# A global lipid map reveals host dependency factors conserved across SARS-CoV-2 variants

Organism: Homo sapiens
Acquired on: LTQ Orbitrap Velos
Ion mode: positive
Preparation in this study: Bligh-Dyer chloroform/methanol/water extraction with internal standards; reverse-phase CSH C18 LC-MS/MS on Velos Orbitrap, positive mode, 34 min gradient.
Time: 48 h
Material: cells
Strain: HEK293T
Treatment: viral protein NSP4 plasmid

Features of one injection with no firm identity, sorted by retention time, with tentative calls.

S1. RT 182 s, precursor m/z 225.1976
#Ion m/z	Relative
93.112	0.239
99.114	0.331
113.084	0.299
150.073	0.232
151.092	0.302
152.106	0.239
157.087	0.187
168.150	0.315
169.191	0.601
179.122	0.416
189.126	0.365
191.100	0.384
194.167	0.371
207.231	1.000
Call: No annotation.

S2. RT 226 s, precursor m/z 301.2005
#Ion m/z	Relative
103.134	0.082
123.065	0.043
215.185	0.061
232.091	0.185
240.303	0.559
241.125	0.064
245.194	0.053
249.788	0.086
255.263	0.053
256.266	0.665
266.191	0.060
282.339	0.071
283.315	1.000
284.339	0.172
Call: Composition C14H30NaO5+; not identified further. This ion alone may not settle the call. Some main peaks are unassigned, so the spectrum may be mixed.

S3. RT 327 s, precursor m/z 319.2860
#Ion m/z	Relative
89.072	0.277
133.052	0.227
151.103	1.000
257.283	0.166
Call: Composition C18H39O4+; not identified further. This scan alone may not settle the call. Some main peaks are unassigned, so the spectrum may be mixed.

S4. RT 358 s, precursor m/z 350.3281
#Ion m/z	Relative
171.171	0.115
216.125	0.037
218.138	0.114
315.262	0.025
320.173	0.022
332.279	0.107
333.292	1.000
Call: Tentative composition C19H44NO4+. This ion alone may not settle the call. Some main peaks are unassigned, so the spectrum may be mixed.

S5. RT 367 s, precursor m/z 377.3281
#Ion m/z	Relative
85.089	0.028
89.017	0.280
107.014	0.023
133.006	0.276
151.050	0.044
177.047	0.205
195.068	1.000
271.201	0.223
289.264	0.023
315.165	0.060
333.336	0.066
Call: Composition C21H45O5+; not identified further. This scan alone may not settle the call. Some main peaks are unassigned, so the spectrum may be mixed.

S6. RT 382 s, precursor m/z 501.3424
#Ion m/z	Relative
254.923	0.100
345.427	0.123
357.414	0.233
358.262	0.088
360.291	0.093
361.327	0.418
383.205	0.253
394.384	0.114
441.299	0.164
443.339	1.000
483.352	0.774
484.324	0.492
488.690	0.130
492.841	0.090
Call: Composition C25H50NaO8+; not identified further. This ion alone may not settle the call.

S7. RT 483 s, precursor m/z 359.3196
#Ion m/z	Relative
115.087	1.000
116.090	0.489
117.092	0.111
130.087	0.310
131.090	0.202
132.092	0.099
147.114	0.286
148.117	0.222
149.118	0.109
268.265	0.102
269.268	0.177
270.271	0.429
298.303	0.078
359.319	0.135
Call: By mass alone: 147.114 C6H15N2O2+, 130.087 C6H12NO2+, 115.087 C5H11N2O+.

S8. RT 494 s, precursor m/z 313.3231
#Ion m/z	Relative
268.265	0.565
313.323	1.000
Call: Precursor loses C2H7N to 268.265. Ion C19H41N2O+, likely [M+H]+ of C19H40N2O; structure open. This scan alone may not settle the call.
Chance of each structure for C19H40N2O [M+H]+: N-[3-(dimethylamino)propyl]tetradecanamide, CCCCCCCCCCCCCC(=O)NCCCN(C)C, p=0.39; N-[3-(dimethylamino)propyl]-2-hexyloctanamide, CCCCCCC(CCCCCC)C(=O)NCCCN(C)C, p=0.05; N-[2-(dimethylamino)ethyl]-N-methyltetradecanamide, CCCCCCCCCCCCCC(=O)N(C)CCN(C)C, p=0.04; N-[2-(dimethylamino)ethyl]pentadecanamide, CCCCCCCCCCCCCCC(=O)NCCN(C)C, p=0.04; none of these, p=0.48
